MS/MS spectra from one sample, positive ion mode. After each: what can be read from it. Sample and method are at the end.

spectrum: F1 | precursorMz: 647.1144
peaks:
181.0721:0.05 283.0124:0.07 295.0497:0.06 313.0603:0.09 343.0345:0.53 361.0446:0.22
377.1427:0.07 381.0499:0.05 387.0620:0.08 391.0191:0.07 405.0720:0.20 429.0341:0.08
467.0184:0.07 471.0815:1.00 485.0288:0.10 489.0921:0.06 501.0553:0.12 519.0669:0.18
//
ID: Mass differences fit C6H10O4 to 501.0553, C6H8O6 to 471.0815. CE 15.

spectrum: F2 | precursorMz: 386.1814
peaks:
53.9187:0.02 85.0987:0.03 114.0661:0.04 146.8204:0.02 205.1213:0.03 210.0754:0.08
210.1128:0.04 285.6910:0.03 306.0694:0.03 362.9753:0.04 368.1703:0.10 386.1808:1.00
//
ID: Best ion formula, uncertain: C18H28NO8+. CE 10.

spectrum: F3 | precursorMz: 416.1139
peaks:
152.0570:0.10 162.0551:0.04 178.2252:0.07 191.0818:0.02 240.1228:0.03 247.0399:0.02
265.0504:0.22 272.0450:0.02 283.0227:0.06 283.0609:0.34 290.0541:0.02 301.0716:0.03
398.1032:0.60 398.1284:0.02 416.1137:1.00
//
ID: Mass differences fit H2O to 398.1032. CE 25.

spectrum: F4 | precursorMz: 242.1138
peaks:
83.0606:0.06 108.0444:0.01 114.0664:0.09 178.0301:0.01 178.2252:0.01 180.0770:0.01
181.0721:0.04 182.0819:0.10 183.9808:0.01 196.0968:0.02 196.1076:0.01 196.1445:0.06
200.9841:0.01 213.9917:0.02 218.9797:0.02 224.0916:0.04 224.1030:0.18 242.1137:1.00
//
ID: Likely formula C10H15N3O4 ([M+H]+, ion C10H16N3O4+). CE 20.
Peak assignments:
83.0606 C4H7N2+ (loss of C6H9NO4)
108.0444 C6H6NO+ (loss of C4H10N2O3)
114.0664 C4H8N3O+ (loss of C6H8O3)
180.0770 C8H10N3O2+ (loss of C2H6O2)
182.0819 C9H12NO3+ (loss of CH4N2O)
196.1076 C9H14N3O2+ (loss of CH2O2)
224.1030 C10H14N3O3+ (loss of H2O)
242.1137 precursor

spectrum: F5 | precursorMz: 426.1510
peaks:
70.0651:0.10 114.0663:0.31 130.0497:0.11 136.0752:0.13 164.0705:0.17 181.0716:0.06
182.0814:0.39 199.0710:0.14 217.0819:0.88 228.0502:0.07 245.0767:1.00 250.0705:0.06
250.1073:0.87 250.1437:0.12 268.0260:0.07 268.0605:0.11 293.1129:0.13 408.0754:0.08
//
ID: Best ion formula, uncertain: C18H24N3O9+. CE 20.
Chance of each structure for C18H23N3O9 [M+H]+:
Asp-Glu-Tyr, NC(CC(=O)O)C(=O)NC(CCC(=O)O)C(=O)NC(Cc1ccc(O)cc1)C(=O)O: 0.06
Glu-Asp-Tyr, NC(CCC(=O)O)C(=O)NC(CC(=O)O)C(=O)NC(Cc1ccc(O)cc1)C(=O)O: 0.05
something else: 0.89
Peak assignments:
70.0651 C4H8N+
114.0663 C4H8N3O+
130.0497 C5H8NO3+
136.0752 C8H10NO+
164.0705 C9H10NO2+
181.0716 C6H13O6+
182.0814 C9H12NO3+
199.0710 C8H11N2O4+
217.0819 C8H13N2O5+
228.0502 C9H10NO6+ (loss of C9H14N2O3)
245.0767 C9H13N2O6+ (loss of C9H11NO3)
250.0705 C12H12NO5+ (loss of C6H12N2O4)
250.1073 C13H16NO4+ (loss of C5H8N2O5)
250.1437 C14H20NO3+ (loss of C4H4N2O6)
268.0605 C15H10NO4+ (loss of C3H14N2O5)
293.1129 C14H17N2O5+ (loss of C4H7NO4)

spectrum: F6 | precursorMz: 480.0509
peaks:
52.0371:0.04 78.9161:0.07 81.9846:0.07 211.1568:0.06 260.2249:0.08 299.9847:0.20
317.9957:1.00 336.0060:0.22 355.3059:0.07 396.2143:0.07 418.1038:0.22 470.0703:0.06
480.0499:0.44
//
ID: Unknown. CE 15.

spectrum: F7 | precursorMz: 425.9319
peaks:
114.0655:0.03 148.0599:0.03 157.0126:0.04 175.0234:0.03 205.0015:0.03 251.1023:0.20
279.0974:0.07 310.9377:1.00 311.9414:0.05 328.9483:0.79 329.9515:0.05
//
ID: Likely inorganic or metal-containing ion. CE 20.

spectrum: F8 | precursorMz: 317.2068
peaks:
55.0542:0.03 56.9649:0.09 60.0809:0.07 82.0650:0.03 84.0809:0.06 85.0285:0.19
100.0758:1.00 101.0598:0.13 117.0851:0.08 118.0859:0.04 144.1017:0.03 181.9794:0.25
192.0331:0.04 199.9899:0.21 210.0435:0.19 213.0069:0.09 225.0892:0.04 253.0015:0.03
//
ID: Best ion formula, uncertain: C15H29N2O5+. CE 50.
Chance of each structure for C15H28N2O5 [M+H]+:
CCC(=O)NCCCCC(=O)OC(CC(=O)[O-])C[N+](C)(C)C (in silico): 0.12
something else: 0.88
Peak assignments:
60.0809 C3H10N+
84.0809 C5H10N+
85.0285 C4H5O2+
100.0758 C5H10NO+
101.0598 C5H9O2+
118.0859 C5H12NO2+ (loss of C10H17NO3)

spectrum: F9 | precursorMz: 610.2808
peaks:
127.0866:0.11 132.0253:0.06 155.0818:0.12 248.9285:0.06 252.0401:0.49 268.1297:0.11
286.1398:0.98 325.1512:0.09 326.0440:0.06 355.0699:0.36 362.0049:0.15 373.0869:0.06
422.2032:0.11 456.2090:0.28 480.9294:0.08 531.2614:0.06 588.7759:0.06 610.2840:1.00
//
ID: Low-mass fragments fit 155.0818 C7H11N2O2+, 127.0866 C6H11N2O+. CE 20.

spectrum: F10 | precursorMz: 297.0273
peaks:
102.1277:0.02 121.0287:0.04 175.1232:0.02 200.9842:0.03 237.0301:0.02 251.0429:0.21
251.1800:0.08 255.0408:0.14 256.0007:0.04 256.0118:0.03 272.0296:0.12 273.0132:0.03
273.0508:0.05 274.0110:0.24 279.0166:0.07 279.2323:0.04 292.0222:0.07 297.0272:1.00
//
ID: Mass differences fit H2O to 279.0166. CE 20.

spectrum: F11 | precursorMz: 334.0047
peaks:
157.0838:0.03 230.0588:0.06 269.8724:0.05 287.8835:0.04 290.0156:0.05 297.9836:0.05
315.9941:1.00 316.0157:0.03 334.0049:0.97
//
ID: Mass differences fit H2O to 315.9941. Ranked ion formulas (unconfirmed): C10H8NO12+ (33% of fragment height); C11H12NO7S2+ (37% of fragment height). Assuming C10H8NO12+: fragment formulas: 315.9941 C10H6NO11+, 290.0156 C9H8NO10+. CE 20.

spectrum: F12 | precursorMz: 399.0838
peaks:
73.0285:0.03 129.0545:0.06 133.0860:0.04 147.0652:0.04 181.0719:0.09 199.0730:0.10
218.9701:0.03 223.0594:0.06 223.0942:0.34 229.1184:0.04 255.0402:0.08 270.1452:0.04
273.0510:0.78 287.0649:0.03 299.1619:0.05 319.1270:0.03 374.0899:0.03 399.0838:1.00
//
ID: Low-mass fragments fit 133.0860 C6H13O3+, 129.0545 C6H9O3+. CE 20.

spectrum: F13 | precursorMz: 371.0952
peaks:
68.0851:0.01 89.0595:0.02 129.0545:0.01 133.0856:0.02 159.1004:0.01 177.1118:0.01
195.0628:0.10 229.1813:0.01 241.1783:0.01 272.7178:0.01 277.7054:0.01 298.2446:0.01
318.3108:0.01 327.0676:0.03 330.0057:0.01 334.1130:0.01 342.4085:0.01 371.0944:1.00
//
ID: Best ion formula, uncertain: C14H20NaO10+. CE 10.
Peak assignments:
89.0595 C4H9O2+
129.0545 C6H9O3+
133.0856 C6H13O3+
177.1118 C8H17O4+ (loss of C6H3NaO6)
195.0628 C8H12NaO4+ (loss of C6H8O6)
371.0944 precursor

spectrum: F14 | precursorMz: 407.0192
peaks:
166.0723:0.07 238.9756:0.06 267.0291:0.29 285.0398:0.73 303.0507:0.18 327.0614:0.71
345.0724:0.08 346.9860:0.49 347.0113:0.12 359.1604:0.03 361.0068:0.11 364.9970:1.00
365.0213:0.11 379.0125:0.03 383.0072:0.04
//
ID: Mass differences fit SO3 to 327.0614. Low-mass fragments fit 166.0723 C6H8N5O+. Ranked ion formulas (unconfirmed): C16H11N2O9S+ (72% of fragment height). CE 15.

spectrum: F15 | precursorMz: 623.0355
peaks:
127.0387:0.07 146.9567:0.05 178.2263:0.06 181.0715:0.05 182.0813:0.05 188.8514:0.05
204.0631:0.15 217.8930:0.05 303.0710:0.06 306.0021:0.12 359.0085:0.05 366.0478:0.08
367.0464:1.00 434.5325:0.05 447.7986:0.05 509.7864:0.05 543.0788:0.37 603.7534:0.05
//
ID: Mass differences fit SO3 to 543.0788. Low-mass fragments fit 127.0387 C6H7O3+. CE 15.

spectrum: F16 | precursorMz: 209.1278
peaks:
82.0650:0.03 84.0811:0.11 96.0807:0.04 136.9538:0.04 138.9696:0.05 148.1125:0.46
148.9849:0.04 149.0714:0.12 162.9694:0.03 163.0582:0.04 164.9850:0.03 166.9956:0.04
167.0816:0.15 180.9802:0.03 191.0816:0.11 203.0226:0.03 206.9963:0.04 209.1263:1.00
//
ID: Mass differences fit C3H6 to 167.0816. Low-mass fragments fit 167.0816 C8H11N2O2+, 148.1125 C10H14N+, 96.0807 C6H10N+, 84.0811 C5H10N+, 82.0650 C5H8N+. Often a marker: 84.0811 (lysine or pipecolate immonium); isomers are possible. CE 20.

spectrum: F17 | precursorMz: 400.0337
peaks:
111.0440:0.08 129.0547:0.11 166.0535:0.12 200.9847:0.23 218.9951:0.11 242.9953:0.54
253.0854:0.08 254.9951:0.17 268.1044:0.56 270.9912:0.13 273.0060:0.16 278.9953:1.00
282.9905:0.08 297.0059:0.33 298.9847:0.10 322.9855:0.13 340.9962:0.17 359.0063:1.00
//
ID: Mass differences fit C5H7NO3 to 270.9912. Low-mass fragments fit 129.0547 C6H9O3+, 111.0440 C6H7O2+. CE 20.

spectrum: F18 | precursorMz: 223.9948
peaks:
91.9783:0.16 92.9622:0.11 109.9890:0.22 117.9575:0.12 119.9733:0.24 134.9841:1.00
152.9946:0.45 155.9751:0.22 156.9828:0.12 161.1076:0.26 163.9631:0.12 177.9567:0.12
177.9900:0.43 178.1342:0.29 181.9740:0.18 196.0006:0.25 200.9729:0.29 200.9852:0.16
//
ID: Likely inorganic or metal-containing ion. CE 20.

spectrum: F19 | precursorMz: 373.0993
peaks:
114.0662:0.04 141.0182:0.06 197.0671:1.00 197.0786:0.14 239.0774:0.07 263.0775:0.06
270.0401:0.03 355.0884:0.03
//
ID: Mass differences fit C6H8O6 to 197.0671. Ranked ion formulas (unconfirmed): C13H17N4O9+ (71% of fragment height). Top candidate: [M+H]+ of C13H16N4O9. Assuming C13H17N4O9+: fragment formulas: 197.0671 C7H9N4O3+, 141.0182 C6H5O4+. CE 25.

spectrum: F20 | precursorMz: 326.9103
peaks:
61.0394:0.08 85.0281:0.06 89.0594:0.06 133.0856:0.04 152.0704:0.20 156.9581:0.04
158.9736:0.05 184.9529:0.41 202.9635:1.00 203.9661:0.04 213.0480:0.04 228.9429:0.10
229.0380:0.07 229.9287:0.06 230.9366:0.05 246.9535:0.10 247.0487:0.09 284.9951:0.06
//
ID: Mass differences fit SO3 to 246.9535. Low-mass fragments fit 89.0594 C4H9O2+, 85.0281 C4H5O2+. CE 20.

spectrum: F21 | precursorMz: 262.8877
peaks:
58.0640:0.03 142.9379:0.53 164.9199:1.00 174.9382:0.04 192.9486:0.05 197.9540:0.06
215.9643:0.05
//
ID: Likely inorganic or metal-containing ion. CE 20.

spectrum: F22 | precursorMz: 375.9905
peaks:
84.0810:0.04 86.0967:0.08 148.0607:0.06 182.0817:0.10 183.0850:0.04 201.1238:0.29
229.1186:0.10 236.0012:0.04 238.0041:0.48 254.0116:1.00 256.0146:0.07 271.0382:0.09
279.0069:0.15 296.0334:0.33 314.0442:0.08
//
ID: Mass differences fit SO3 to 296.0334. Low-mass fragments fit 148.0607 C5H10NO4+, 86.0967 C5H12N+. CE 25.

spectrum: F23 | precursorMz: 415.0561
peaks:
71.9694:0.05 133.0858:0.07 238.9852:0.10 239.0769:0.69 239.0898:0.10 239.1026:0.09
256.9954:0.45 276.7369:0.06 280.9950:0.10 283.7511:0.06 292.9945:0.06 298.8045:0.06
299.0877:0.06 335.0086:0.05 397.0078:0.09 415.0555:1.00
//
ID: Ranked ion formulas (unconfirmed): C14H15N4O9S+ (75% of fragment height). Top candidate: [M+H]+ of C14H14N4O9S. Assuming C14H15N4O9S+: peaks explained: 335.0086 C12H7N4O6S+, 299.0877 C12H15N2O7+, 239.1026 C11H15N2O4+, 238.9852 C6H7O8S+. CE 15.

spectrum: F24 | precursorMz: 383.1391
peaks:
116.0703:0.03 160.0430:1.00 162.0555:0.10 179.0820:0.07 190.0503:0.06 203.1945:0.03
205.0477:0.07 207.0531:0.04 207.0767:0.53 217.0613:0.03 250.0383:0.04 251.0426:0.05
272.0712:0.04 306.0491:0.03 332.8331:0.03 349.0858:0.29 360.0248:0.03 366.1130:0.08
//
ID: [M+NH4]+ of C16H19N3O5S; a weak lead is Amoxicillin, CC1(C)SC2C(NC(=O)C(N)c3ccc(O)cc3)C(=O)N2C1C(=O)O or something close to it. CE 20.
Chance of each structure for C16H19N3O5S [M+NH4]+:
Amoxicillin, CC1(C)SC2C(NC(=O)C(N)c3ccc(O)cc3)C(=O)N2C1C(=O)O: 0.60
amoxicillin diketopiperazine, CC1(C)SC(C2NC(=O)C(c3ccc(O)cc3)NC2=O)NC1C(=O)O: 0.05
something else: 0.35
Peak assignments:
160.0430 C6H10NO2S+
162.0555 C9H8NO2+
179.0820 C9H11N2O2+
190.0503 C10H8NO3+ (loss of C6H15N3O2S)
207.0767 C10H11N2O3+ (loss of C6H12N2O2S)
272.0712 C10H14N3O4S+ (loss of C6H9NO)
366.1130 C16H20N3O5S+ (loss of NH3)

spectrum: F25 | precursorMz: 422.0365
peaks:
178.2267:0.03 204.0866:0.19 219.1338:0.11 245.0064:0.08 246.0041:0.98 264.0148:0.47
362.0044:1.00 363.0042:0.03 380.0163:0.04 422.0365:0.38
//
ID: Mass differences fit C6H8O6 to 246.0041. Ranked ion formulas (unconfirmed): C9H18N3O12P2+ (61% of fragment height). Assuming C9H18N3O12P2+: fragment formulas: 362.0044 C8H14NO11P2+, 264.0148 C3H12N3O7P2+, 246.0041 C3H10N3O6P2+, 245.0064 C5H10O9P+, 204.0866 C8H14NO5+. CE 10.

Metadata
Source given for the study: Homo sapiens
Dataset: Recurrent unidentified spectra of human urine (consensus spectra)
